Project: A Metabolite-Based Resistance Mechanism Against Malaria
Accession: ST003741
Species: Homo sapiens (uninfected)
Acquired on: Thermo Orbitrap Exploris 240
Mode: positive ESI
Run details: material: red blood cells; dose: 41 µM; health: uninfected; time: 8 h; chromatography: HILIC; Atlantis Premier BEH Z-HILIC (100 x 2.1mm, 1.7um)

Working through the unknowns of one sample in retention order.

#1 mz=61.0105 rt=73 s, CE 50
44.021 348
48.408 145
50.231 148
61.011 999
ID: Ion formula probably C2H5S+. This ion alone may not settle the call. The spectrum may be mixed.

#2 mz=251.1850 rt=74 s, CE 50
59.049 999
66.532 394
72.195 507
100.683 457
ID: Ion formula C12H27O5+; adduct and structure open. A better scan would help confirm this. Much of the strong signal is not assigned to this ion.

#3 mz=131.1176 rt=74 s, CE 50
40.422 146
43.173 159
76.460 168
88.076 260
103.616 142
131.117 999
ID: Ion formula C6H15N2O+; adduct and structure open. A better scan would help confirm this.

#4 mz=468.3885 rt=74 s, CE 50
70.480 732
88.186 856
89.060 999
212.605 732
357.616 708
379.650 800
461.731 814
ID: Ion formula probably C24H54NO7+. A better scan would help confirm this. Much of the strong signal is not assigned to this ion.

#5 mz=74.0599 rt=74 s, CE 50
42.034 50 C2H4N+ (loss of CH4O)
46.065 999 C2H8N+ (loss of CO)
57.070 48
74.060 91 C3H8NO+ (precursor)
ID: Likely formula C3H7NO ([M+H]+, ion C3H8NO+). The spectrum may be mixed.
Possible structures for C3H7NO [M+H]+ (probability): 38% Dimethylformamide, CN(C)C=O; 8% N-Methylacetamide, CNC(C)=O; 8% 2-methyloxiran-2-amine, CC1(N)CO1; 46% none of these

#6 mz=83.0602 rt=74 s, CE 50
42.034 999 C2H4N+ (loss of C2H3N)
74.883 25
83.060 250 C4H7N2+ (precursor)
ID: Ion formula C4H7N2+; adduct and structure open. A better scan would help confirm this.

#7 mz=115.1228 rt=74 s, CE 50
44.050 80 C2H6N+ (loss of C4H9N)
49.935 50
55.054 181 C4H7+ (loss of C2H8N2)
70.065 119 C4H8N+ (loss of C2H7N)
72.081 999 C4H10N+ (loss of C2H5N)
87.092 88 C4H11N2+ (loss of C2H4)
ID: Likely formula C6H14N2 ([M+H]+, ion C6H15N2+).
Possible structures for C6H14N2 [M+H]+ (probability): 5% 2,4,5-trimethylimidazolidine, CC1NC(C)C(C)N1; 4% 2-methyl-1,3-diazepane, CC1NCCCCN1; 4% N'-ethenylbutane-1,4-diamine, C=CNCCCCN; 3% 2-(aziridin-1-yl)-2-methylpropan-1-amine, CC(C)(CN)N1CC1; 84% none of these

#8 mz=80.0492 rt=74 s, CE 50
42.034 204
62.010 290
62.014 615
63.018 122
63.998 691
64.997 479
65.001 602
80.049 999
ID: Ion formula probably C5H6N+. The spectrum may be mixed.

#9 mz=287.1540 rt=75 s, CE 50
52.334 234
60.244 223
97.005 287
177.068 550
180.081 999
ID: Ion formula probably C20H19N2+. A better scan would help confirm this. Much of the strong signal is not assigned to this ion.

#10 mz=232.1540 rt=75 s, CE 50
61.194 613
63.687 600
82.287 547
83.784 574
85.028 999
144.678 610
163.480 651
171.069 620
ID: Ion formula C11H22NO4+; adduct and structure open. A better scan would help confirm this. Much of the strong signal is not assigned to this ion.

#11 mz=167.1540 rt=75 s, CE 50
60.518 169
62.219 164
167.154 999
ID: Ion formula probably C10H19N2+. A better scan would help confirm this.

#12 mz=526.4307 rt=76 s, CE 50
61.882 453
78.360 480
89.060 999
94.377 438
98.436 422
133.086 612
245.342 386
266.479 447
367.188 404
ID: Ion formula probably C27H60NO8+. Much of the strong signal is not assigned to this ion.

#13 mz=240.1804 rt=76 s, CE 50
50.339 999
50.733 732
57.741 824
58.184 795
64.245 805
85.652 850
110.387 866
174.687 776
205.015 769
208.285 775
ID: Ion formula C10H26NO5+; adduct and structure open. A better scan would help confirm this. Much of the strong signal is not assigned to this ion.

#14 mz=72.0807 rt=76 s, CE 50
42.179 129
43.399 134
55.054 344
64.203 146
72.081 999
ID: Ion formula C4H10N+; adduct and structure open. A better scan would help confirm this.

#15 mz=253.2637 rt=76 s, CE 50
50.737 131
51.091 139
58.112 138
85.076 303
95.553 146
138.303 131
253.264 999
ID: Ion formula probably C16H33N2+. A better scan would help confirm this.

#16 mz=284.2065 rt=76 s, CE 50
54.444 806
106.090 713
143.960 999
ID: Ion formula probably C12H30NO6+. A better scan would help confirm this. Much of the strong signal is not assigned to this ion.
